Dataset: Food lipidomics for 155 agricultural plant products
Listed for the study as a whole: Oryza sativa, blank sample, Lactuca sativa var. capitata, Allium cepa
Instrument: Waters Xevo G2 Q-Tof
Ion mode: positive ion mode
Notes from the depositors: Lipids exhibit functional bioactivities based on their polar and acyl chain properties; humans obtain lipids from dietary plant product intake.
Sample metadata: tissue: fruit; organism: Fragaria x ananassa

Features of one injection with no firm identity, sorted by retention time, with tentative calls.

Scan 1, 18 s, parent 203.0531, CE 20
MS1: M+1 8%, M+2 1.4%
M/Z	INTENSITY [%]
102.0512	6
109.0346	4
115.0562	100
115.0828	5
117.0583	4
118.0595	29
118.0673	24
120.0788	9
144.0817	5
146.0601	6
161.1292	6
Candidate ion formulas, none certain: C12H11OS+ (score 0.10, explains 32%).

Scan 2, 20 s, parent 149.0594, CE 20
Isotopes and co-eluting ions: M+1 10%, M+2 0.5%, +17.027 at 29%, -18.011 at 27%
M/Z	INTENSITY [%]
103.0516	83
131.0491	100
Ion formula C9H9O2+; adduct and structure open. Estimated probability 1.00.
Peak formulas, by exact mass: m/z 131.0491 C9H7O+ (loss of H2O)
Possible structures for C9H8O2 [M+H]+ (probability): Cinnamic acid, O=C(O)C=Cc1ccccc1 14% | other 86%

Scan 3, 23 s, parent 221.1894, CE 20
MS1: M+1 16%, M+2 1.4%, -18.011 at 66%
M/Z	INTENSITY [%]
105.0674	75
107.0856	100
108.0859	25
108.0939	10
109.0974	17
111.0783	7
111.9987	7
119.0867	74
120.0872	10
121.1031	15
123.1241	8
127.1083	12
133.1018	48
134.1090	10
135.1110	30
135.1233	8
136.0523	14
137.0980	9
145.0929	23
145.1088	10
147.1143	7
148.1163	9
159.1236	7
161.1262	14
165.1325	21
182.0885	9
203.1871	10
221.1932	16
Ion formula C15H25O+; adduct and structure open. Much of the strong signal is not assigned to this ion.

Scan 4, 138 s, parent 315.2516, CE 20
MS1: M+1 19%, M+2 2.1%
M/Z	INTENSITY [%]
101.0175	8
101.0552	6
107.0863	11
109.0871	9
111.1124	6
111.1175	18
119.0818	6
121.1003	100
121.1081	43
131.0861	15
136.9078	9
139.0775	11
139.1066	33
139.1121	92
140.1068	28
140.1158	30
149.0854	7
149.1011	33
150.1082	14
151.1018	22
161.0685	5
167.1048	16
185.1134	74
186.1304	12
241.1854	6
Ion formula C18H35O4+; adduct and structure open. Much of the strong signal is not assigned to this ion.

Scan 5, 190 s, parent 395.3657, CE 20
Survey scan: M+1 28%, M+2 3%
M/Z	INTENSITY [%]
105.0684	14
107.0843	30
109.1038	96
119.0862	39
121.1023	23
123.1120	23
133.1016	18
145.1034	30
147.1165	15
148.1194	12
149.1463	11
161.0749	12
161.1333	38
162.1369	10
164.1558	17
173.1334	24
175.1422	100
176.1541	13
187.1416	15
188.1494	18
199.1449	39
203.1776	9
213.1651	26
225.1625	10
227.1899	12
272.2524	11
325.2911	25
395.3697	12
Ion formula probably C29H47+. Much of the strong signal is not assigned to this ion.

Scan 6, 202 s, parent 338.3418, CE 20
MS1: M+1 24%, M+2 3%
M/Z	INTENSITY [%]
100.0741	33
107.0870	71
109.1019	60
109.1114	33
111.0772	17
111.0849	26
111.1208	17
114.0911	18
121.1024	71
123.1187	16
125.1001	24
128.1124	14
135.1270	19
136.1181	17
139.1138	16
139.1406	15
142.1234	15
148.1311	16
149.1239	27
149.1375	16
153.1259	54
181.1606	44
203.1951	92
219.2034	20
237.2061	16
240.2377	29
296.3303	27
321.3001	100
Ion formula probably C22H44NO+.

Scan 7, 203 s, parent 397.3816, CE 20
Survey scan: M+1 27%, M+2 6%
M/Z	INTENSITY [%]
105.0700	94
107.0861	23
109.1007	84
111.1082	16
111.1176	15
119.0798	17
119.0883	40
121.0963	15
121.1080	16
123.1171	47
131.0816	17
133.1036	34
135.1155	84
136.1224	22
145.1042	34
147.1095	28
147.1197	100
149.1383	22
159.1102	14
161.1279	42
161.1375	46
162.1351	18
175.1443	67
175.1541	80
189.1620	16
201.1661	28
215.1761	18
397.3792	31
Ion formula C29H49+; adduct and structure open. Possibly formed in the source. Much of the strong signal is not assigned to this ion.

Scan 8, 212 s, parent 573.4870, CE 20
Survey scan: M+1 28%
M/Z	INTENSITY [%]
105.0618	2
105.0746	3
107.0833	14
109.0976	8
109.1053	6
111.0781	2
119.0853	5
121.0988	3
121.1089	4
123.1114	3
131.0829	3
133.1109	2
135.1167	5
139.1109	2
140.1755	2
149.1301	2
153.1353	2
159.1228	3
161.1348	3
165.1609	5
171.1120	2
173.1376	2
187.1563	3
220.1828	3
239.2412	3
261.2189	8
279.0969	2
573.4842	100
Ion formula probably C37H65O4+. A better scan would help confirm this.

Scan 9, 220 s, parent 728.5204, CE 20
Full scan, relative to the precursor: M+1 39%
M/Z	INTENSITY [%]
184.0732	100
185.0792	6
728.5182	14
Likely formula C40H74NO8P ([M+H]+, ion C40H75NO8P+). Estimated probability 0.80.
Peak formulas, by exact mass: m/z 184.0732 C5H15NO4P+ | m/z 728.5182 precursor

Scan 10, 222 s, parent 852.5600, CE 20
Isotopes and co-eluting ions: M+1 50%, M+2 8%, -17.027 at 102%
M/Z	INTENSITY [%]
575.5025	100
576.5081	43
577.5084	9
Ion formula probably C43H83NO13P+. Estimated probability 0.85.
Peak formulas, by exact mass: m/z 575.5025 C37H67O4+

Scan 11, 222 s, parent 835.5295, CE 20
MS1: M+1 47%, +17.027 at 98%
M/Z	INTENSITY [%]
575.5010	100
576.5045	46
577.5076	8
A weak lead: PI 34:2, C43H79O13P, [M+H]+. Estimated probability 0.64.

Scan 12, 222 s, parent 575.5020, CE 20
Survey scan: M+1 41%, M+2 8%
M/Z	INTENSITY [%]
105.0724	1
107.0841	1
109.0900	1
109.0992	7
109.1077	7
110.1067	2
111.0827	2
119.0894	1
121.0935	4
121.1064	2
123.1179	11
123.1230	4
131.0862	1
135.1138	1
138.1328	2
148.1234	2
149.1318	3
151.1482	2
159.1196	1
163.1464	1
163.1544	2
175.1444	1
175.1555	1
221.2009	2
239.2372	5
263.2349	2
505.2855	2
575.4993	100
Small ions: 163.1544 C6H19N4O+, 123.1179 C9H15+.

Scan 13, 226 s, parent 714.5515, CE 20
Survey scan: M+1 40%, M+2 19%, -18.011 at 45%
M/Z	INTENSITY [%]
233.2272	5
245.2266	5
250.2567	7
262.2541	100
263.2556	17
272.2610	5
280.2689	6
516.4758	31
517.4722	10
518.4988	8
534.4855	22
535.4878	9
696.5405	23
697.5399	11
A weak lead: HexCer 34:2;O3, C40H75NO9, [M+H]+. Estimated probability 0.52.
Peak formulas, by exact mass: m/z 233.2272 C17H29+ | m/z 245.2266 C18H29+ | m/z 262.2541 C18H32N+ | m/z 272.2610 C16H34NO2+ | m/z 516.4758 C34H62NO2+ | m/z 517.4722 C38H61+ | m/z 518.4988 C34H64NO2+ | m/z 534.4855 C34H64NO3+ | m/z 696.5405 C40H74NO8+ (loss of H2O)

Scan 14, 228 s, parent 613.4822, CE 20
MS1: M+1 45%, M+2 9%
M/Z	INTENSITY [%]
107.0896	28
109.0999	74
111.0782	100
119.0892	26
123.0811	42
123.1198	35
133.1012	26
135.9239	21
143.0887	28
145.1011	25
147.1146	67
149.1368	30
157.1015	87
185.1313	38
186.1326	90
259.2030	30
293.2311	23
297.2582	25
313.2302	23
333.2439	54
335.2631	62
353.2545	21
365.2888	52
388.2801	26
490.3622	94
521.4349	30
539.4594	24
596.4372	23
Ion formula probably C39H65O5+.

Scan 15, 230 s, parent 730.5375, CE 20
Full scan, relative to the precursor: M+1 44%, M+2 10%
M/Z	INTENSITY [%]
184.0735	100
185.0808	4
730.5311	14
Likely formula C40H76NO8P ([M+H]+, ion C40H77NO8P+). Estimated probability 0.81.
Peak formulas, by exact mass: m/z 184.0735 C5H15NO4P+ | m/z 185.0808 C9H13O4+ | m/z 730.5311 precursor

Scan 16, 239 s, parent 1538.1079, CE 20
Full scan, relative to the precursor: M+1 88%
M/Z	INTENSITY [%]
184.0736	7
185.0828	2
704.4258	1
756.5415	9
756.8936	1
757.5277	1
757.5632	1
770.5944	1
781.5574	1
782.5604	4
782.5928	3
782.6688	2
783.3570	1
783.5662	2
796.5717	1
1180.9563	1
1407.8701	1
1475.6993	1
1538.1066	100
Ion formula C84H160N2NaO16P2+; adduct and structure open. Another ion of the same compound would help confirm this.

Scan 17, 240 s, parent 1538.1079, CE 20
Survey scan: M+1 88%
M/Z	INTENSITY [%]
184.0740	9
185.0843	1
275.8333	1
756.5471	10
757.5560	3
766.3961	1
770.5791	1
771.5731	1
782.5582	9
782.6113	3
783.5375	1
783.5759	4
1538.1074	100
Ion formula C84H160N2NaO16P2+; adduct and structure open. Another ion of the same compound would help confirm this.

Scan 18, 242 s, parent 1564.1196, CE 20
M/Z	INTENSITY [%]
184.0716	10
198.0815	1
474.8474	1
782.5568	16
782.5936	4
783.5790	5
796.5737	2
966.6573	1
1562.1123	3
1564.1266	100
Ion formula C88H161N2O16P2+; adduct and structure open. Another ion of the same compound would help confirm this.

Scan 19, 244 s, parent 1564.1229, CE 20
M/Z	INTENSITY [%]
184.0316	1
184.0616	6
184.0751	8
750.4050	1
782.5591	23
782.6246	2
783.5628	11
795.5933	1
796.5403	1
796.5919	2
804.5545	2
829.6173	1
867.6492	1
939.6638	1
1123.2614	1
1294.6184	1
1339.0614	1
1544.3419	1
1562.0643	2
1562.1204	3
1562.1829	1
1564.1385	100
Ion formula C88H161N2O16P2+; adduct and structure open. Another ion of the same compound would help confirm this.
